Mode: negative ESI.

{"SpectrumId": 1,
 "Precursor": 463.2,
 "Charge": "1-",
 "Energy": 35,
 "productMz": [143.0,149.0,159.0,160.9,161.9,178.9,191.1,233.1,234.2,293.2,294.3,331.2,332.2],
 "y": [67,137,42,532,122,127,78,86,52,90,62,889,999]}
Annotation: Best ion formula, uncertain: C21H35O11-. Another ion of the same compound would help confirm this. Observed at 40.4 min.

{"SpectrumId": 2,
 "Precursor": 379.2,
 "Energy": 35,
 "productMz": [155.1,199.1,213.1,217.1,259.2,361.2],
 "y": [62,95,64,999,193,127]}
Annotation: Best ion formula, uncertain: C16H27O10-. This spectrum alone may not be enough to confirm it. Observed at 40.5 min.

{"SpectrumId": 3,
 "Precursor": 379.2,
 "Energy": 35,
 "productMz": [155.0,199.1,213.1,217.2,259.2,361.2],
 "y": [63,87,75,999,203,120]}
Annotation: Best ion formula, uncertain: C16H27O10-. This spectrum alone may not be enough to confirm it. Observed at 40.5 min.

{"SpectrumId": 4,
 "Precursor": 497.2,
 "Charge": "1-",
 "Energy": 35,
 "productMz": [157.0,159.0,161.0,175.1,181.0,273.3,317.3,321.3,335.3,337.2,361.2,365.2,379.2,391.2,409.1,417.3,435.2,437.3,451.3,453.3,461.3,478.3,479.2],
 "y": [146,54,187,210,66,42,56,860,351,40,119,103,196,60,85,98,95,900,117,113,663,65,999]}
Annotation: Best ion formula, uncertain: C21H37O13-. This scan alone may not settle the call. Observed at 40.5 min.

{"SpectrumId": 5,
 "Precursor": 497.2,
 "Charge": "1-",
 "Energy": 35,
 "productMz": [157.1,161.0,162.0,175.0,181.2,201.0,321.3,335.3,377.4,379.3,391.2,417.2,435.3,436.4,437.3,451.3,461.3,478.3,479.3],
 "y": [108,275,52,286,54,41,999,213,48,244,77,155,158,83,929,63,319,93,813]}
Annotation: Best ion formula, uncertain: C21H37O13-. This scan alone may not settle the call. Observed at 40.6 min.

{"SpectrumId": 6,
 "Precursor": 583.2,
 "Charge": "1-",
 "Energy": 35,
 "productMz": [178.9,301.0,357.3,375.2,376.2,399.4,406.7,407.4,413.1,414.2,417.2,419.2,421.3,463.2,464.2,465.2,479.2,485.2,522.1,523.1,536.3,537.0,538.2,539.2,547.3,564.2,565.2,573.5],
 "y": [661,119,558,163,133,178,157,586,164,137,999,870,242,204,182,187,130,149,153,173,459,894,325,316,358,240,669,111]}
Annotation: Best ion formula, uncertain: C27H35O14-. This scan alone may not settle the call. Observed at 40.6 min.

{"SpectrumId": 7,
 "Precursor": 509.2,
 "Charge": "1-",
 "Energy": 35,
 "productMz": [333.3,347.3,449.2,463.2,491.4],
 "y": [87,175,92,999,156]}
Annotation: Best ion formula, uncertain: C22H37O13-. This scan alone may not settle the call. Observed at 40.6 min.

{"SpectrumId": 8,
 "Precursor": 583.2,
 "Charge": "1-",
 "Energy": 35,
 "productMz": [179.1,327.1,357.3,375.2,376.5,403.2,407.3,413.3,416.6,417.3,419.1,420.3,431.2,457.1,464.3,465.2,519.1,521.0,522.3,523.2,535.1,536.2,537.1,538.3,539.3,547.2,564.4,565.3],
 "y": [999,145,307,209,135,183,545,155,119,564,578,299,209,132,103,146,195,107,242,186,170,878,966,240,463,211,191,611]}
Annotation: Best ion formula, uncertain: C27H35O14-. This scan alone may not settle the call. Observed at 40.6 min.

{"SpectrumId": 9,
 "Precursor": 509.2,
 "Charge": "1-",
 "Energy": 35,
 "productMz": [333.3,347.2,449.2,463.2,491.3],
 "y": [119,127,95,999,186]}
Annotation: Best ion formula, uncertain: C22H37O13-. This scan alone may not settle the call. Observed at 40.6 min.

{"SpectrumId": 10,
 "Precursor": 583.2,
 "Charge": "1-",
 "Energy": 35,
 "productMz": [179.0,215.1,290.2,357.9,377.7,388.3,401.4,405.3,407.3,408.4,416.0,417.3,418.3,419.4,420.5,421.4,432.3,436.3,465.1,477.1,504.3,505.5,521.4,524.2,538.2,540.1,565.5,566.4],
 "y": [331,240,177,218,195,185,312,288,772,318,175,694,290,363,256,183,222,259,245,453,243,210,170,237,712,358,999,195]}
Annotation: Best ion formula, uncertain: C27H35O14-. This scan alone may not settle the call. Observed at 40.7 min.

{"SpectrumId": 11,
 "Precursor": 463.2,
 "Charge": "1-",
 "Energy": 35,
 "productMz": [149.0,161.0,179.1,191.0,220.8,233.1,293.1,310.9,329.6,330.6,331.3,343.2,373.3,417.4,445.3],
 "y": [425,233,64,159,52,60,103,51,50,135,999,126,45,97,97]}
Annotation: Best ion formula, uncertain: C21H35O11-. This scan alone may not settle the call. Observed at 40.7 min.

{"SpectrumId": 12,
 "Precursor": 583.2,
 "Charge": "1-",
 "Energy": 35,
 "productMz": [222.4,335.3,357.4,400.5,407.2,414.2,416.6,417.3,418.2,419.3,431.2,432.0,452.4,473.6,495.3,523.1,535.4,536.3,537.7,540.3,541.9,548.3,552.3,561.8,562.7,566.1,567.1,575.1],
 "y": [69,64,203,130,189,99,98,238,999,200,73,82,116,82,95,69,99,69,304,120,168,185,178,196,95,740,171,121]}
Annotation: Best ion formula, uncertain: C27H35O14-. This scan alone may not settle the call. Observed at 40.7 min.

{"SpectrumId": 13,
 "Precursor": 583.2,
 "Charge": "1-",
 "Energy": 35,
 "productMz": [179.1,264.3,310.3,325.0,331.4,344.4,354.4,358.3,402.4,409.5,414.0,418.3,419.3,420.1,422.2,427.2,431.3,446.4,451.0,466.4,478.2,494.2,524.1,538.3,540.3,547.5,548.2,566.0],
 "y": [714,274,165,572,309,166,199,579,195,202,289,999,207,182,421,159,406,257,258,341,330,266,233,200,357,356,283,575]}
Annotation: Best ion formula, uncertain: C27H35O14-. This scan alone may not settle the call. Observed at 40.8 min.

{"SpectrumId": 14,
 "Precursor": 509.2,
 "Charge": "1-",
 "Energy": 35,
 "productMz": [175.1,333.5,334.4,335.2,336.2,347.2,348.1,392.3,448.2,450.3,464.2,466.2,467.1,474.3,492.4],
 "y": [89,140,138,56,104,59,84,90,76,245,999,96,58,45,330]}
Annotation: Best ion formula, uncertain: C22H37O13-. This scan alone may not settle the call. Observed at 40.8 min.

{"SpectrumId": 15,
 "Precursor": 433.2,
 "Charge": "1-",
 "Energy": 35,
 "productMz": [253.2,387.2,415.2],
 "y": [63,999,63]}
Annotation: Composition C20H33O10-; not identified further. This scan alone may not settle the call. Observed at 40.8 min.

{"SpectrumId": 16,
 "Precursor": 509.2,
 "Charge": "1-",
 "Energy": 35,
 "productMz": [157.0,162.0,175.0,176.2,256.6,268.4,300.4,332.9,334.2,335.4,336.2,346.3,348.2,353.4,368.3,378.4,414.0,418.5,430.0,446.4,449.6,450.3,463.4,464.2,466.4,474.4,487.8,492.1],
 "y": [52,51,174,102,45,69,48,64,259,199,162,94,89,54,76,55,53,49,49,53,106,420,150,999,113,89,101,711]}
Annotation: Best ion formula, uncertain: C22H37O13-. This scan alone may not settle the call. Observed at 40.8 min.

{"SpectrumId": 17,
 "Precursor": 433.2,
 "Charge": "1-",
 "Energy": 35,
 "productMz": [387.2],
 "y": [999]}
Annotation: Composition C20H33O10-; not identified further. This scan alone may not settle the call. Observed at 40.8 min.

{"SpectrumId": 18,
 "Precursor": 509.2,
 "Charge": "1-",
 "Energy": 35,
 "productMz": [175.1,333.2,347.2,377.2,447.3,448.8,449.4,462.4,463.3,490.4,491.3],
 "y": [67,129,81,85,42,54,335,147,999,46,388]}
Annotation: Best ion formula, uncertain: C22H37O13-. This scan alone may not settle the call. Observed at 41.1 min.

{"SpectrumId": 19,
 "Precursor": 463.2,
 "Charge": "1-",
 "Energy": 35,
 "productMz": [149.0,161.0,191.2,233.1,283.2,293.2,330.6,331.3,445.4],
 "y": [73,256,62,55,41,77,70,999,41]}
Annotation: Best ion formula, uncertain: C21H35O11-. This scan alone may not settle the call. Observed at 41.1 min.

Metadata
Listed for the study as a whole: Petroselinum crispum, blank sample
MS platform: LTQ-FT (Thermo Fisher Scientific)
Run details: treatment: greenhouse grown, 15N labeled; organism: Petroselinum crispum; tissue: shoot
Study: LC-MS analysis of parsley
